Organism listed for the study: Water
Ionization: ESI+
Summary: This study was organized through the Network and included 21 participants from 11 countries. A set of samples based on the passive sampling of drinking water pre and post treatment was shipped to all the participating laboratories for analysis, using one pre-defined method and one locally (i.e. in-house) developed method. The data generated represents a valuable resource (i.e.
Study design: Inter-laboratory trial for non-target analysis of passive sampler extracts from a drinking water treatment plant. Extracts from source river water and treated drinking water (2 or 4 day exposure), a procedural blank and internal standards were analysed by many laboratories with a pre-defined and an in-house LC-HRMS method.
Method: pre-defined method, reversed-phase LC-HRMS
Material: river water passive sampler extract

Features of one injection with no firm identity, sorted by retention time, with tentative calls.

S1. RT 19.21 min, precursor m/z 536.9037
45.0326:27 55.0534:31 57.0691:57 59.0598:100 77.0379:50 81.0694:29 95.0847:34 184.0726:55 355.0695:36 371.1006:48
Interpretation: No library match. Formula: undetermined.

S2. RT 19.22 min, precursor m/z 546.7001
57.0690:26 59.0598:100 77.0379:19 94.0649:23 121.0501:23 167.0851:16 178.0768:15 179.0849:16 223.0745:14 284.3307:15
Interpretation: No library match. Formula: undetermined. By mass alone: 121.0501 C4H9O4+, 94.0649 C6H8N+.

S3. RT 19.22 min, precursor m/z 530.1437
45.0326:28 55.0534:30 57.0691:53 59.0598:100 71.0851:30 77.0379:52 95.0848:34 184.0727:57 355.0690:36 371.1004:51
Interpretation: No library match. Formula: undetermined.
